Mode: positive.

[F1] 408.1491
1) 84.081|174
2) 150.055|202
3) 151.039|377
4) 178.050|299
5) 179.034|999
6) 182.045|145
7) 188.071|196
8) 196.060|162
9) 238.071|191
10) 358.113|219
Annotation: Ion C16H26NO11+, likely [M+H]+ of C16H25NO11; structure open. Likely class: Organooxygen compounds. Estimated probability 0.88. It comes off at 59 s.
Chance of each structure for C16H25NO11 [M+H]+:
COC1(C(=O)O)CC(O)C(NC(C)=O)C(C(OC(C)=O)C(O)COC(C)=O)O1 (in silico) 0.08
COC1(C(=O)O)CC(OC(C)=O)C(NC(C)=O)C(C(O)C(O)COC(C)=O)O1 0.04
other 0.88
Peak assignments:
84.081: C5H10N+
150.055: C8H8NO2+
151.039: C8H7O3+
178.050: C9H8NO3+
179.034: C9H7O4+
182.045: C8H8NO4+
188.071: C11H10NO2+
196.060: C9H10NO4+
358.113: C15H20NO9+ (CH6O2 lost)

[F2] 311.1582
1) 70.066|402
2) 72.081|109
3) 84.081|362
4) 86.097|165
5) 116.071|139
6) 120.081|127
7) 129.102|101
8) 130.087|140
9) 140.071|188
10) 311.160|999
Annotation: Tentative composition C15H23N2O5+. Estimated probability 0.74. It comes off at 60 s.
Peak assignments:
70.066: C4H8N+
72.081: C4H10N+
84.081: C5H10N+
86.097: C5H12N+
116.071: C5H10NO2+ (C10H13NO3 lost)
120.081: C8H10N+ (C7H13NO5 lost)
129.102: C6H13N2O+ (C9H10O4 lost)
130.087: C6H12NO2+ (C9H11NO3 lost)
140.071: C7H10NO2+ (C8H13NO3 lost)
311.160: C15H23N2O5+ (precursor)

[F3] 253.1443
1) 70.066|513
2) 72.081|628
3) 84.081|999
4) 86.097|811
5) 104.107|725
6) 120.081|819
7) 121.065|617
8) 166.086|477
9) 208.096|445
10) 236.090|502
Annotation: By mass alone: 120.081 C8H10N+, 104.107 C5H14NO+, 86.097 C5H12N+, 84.081 C5H10N+, 72.081 C4H10N+, 70.066 C4H8N+. Often a marker: 120.081 (phenylalanine immonium), 104.107 (choline), 86.097 (leucine or isoleucine immonium); isomers are possible. Formula: undetermined. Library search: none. It comes off at 57 s.

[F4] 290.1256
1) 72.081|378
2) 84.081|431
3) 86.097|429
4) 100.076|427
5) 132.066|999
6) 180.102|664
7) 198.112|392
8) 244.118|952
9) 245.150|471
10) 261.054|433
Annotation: Tentative composition C12H20NO7+. Estimated probability 0.79. It comes off at 58 s.
Peak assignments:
72.081: C4H10N+
84.081: C5H10N+
86.097: C5H12N+
100.076: C5H10NO+ (C7H10O6 lost)
132.066: C5H10NO3+ (C7H10O4 lost)
180.102: C10H14NO2+ (C2H6O5 lost)
198.112: C10H16NO3+ (C2H4O4 lost)
244.118: C11H18NO5+ (CH2O2 lost)

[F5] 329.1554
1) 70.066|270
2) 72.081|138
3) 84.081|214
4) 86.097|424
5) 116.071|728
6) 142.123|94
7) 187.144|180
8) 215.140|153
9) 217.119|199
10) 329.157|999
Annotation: By mass alone: 116.071 C5H10NO2+, 86.097 C5H12N+, 84.081 C5H10N+, 72.081 C4H10N+, 70.066 C4H8N+. Often a marker: 86.097 (leucine or isoleucine immonium), 84.081 (lysine or pipecolate immonium), 70.066 (proline immonium); isomers are possible. Formula candidates: C11H25N2O9+, score 0.29. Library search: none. It comes off at 57 s.

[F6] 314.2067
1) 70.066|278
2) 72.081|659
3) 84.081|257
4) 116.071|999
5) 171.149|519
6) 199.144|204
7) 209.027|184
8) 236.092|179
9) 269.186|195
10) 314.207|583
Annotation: Ion C15H28N3O4+, likely [M+H]+ of C15H27N3O4; structure open. Estimated probability 0.79. It comes off at 60 s.
Chance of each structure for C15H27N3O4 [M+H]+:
Val-Val-Pro, CC(C)C(N)C(=O)NC(C(=O)N1CCCC1C(=O)O)C(C)C 0.46
other 0.54
Peak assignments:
70.066: C4H8N+
72.081: C4H10N+
84.081: C5H10N+
116.071: C5H10NO2+ (C10H18N2O2 lost)
171.149: C9H19N2O+ (C6H9NO3 lost)
199.144: C10H19N2O2+ (C5H9NO2 lost)
269.186: C14H25N2O3+ (CH3NO lost)
314.207: C15H28N3O4+ (precursor)

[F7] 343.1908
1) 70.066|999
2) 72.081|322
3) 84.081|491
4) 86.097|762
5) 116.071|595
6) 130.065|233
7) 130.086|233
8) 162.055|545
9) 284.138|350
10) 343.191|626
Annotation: By mass alone: 130.065 C9H8N+, 116.071 C5H10NO2+, 86.097 C5H12N+, 84.081 C5H10N+, 72.081 C4H10N+, 70.066 C4H8N+. Often a marker: 130.065 (indole methylene), 86.097 (leucine or isoleucine immonium), 84.081 (lysine or pipecolate immonium); isomers are possible. Formula: undetermined. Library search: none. It comes off at 59 s.

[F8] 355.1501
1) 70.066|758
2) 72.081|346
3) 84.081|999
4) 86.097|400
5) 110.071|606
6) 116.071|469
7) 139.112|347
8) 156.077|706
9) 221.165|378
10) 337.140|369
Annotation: Tentative composition C16H23N2O7+. This scan alone may not settle the call. Estimated probability 0.68. It comes off at 57 s.
Peak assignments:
70.066: C4H8N+
72.081: C4H10N+
84.081: C5H10N+
86.097: C5H12N+
116.071: C5H10NO2+
139.112: C9H15O+
221.165: C13H21N2O+ (C3H2O6 lost)
337.140: C16H21N2O6+ (H2O lost)

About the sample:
Source: Mus musculus
MS platform: Q Exactive
Preparation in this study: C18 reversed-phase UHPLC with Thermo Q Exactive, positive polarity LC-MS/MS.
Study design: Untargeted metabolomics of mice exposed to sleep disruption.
Treatment: sleep disruption (group not specified)
Strain: C57BL/6N
Method: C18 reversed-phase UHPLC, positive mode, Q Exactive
Data set: ONR MouseStudy
Tags: Sleep disruption
